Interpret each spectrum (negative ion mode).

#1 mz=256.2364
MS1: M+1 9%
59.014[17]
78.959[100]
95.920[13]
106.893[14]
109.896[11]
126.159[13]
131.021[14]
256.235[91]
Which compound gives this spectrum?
Ion formula probably C16H31O2-. The selected precursor is its M+1 isotope peak. Eluted at 9.6 min. Collision energy 35.

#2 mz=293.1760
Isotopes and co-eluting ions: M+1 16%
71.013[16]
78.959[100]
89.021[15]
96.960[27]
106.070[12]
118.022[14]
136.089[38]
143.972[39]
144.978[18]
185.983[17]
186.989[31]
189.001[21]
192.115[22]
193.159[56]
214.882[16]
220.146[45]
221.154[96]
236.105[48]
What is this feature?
Ion C17H25O4-, likely [M-H]- of C17H26O4; structure open. Some main peaks are unassigned, so the spectrum may be mixed. Eluted at 9.6 min. Collision energy 35.

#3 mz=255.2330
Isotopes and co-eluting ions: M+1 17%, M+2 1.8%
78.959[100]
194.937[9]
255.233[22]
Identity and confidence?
Ion formula probably C16H31O2-. Some main peaks are unassigned, so the spectrum may be mixed. Eluted at 9.6 min. Collision energy 35.

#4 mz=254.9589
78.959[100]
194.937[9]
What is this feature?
Likely inorganic or metal-containing ion. Confidence 0.80. The spectrum may be mixed. Eluted at 9.6 min. Collision energy 35.

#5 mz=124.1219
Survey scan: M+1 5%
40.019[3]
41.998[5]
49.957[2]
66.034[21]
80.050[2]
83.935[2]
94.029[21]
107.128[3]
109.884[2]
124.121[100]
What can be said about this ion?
No confident formula. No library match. Eluted at 9.6 min. Collision energy 35.

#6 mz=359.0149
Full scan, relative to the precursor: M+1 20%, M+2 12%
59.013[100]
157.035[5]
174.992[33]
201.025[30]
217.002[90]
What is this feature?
Small ions: 59.013 C2H3O2-. No confident formula. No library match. Eluted at 9.7 min. Collision energy 35.

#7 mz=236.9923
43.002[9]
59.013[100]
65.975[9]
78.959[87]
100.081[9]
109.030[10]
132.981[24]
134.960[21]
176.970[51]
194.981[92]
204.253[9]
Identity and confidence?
Likely inorganic or metal-containing ion. Confidence 0.80. The spectrum may be mixed. Eluted at 9.7 min. Collision energy 35.

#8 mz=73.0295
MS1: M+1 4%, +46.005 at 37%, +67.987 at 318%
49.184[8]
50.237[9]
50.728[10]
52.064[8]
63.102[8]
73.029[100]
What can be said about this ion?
The ion is C3H5O2-. This scan alone may not settle the call. Eluted at 9.8 min. Collision energy 35.

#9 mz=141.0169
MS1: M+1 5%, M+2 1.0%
59.013[100] C2H3O2- (C2H3NaO2 lost)
Annotation?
The ion is C4H6NaO4-. This ion alone may not settle the call. Confidence 0.98. Eluted at 9.8 min. Collision energy 35.

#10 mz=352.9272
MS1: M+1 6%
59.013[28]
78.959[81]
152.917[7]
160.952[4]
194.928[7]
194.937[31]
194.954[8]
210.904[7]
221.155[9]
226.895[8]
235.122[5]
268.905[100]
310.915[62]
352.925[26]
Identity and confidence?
Likely inorganic or metal-containing ion. Confidence 0.80. Eluted at 9.9 min. Collision energy 35.

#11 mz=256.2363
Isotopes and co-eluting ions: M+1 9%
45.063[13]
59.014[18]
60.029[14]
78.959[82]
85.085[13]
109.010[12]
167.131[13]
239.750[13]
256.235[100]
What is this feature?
Ion formula probably C16H31O2-. The selected precursor is its M+1 isotope peak. Eluted at 9.9 min. Collision energy 35.

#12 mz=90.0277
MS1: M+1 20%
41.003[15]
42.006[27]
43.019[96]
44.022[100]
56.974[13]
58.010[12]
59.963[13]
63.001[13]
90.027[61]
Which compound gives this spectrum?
The ion is C3H5O3-. The selected precursor is its M+1 isotope peak. Eluted at 9.9 min. Collision energy 35.

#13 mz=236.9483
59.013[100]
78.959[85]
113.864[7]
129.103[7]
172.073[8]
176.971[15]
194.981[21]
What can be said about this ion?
Likely inorganic or metal-containing ion. Confidence 0.80. Eluted at 9.9 min. Collision energy 35.

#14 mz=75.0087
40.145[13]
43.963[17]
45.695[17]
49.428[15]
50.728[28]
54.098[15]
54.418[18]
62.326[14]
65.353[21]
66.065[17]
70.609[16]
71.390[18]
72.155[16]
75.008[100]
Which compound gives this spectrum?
The ion is C2H3O3-. This scan alone may not settle the call. Some main peaks are unassigned, so the spectrum may be mixed. Eluted at 10.0 min. Collision energy 35.

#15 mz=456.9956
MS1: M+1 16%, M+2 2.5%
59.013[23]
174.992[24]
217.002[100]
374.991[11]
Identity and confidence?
Likely metal adduct ion. Confidence 0.57. Eluted at 10.0 min. Collision energy 35.

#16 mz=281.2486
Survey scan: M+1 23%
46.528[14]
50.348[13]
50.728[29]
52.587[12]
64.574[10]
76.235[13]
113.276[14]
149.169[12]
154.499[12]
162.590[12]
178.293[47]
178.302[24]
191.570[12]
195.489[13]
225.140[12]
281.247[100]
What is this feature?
Ion formula probably C18H33O2-. This scan alone may not settle the call. Some main peaks are unassigned, so the spectrum may be mixed. Eluted at 10.0 min. Collision energy 35.

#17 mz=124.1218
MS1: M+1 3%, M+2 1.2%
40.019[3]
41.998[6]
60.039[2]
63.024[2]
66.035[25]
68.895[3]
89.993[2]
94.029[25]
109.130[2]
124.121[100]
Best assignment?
No confident formula. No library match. Eluted at 10.1 min. Collision energy 35.

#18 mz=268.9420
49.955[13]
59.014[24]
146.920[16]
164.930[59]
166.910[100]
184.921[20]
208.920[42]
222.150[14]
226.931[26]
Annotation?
Likely inorganic or metal-containing ion. Confidence 0.80. Eluted at 10.1 min. Collision energy 35.

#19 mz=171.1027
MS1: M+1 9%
41.033[16]
41.998[63]
43.019[23] C2H3O-
59.013[48] C2H3O2-
60.977[15]
89.024[34] C3H5O3- (C6H10 lost)
99.081[20] C6H11O- (C3H4O2 lost)
127.113[25] C8H15O- (CO2 lost)
135.971[16]
148.030[18]
154.021[14]
171.102[100] C9H15O3- (precursor)
What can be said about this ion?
The ion is C9H15O3-. This scan alone may not settle the call. Confidence 0.91. Eluted at 10.2 min. Collision energy 35.

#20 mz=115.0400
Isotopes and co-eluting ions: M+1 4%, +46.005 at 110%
40.060[11]
41.003[40] C2HO- (C3H6O2 lost)
41.998[39]
43.019[38] C2H3O- (C3H4O2 lost)
51.957[12]
58.984[12]
59.013[66] C2H3O2- (C3H4O lost)
68.995[100]
69.094[17]
71.050[64] C4H7O- (CO2 lost)
97.029[13] C5H5O2- (H2O lost)
115.040[19] C5H7O3- (precursor)
What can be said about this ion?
The ion is C5H7O3-. Confidence 1.00. Eluted at 10.3 min. Collision energy 35.

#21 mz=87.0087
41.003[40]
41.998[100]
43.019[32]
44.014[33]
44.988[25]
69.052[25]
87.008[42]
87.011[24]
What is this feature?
The ion is C3H3O3-. Some main peaks are unassigned, so the spectrum may be mixed. Eluted at 10.4 min. Collision energy 35.

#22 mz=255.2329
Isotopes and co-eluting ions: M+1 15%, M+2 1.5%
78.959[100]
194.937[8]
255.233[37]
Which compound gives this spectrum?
Ion formula probably C16H31O2-. Some main peaks are unassigned, so the spectrum may be mixed. Eluted at 10.5 min. Collision energy 35.

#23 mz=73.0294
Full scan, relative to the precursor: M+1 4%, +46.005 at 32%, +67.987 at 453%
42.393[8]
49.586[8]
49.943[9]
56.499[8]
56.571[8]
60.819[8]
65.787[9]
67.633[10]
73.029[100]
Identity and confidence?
The ion is C3H5O2-. This scan alone may not settle the call. Eluted at 10.5 min. Collision energy 35.

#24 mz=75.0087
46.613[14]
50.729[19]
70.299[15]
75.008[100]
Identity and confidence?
Ion formula probably C2H3O3-. This scan alone may not settle the call. Eluted at 10.6 min. Collision energy 35.

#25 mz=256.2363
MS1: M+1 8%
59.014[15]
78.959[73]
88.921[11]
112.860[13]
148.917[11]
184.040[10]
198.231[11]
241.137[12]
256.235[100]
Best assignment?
Ion formula probably C16H31O2-. The selected precursor is its M+1 isotope peak. Eluted at 10.6 min. Collision energy 35.

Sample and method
Organism or sample type: Homo sapiens
MS platform: Thermo Orbitrap Fusion Lumos Tribrid
Run details: treatment: CD19 CAR T cell therapy; time: day 28 after CAR T infusion; clinical group: leukemia, short-term responder to CD19 CAR T therapy; method: HILIC negative; material: bone marrow serum; outcome: Short term responders
Data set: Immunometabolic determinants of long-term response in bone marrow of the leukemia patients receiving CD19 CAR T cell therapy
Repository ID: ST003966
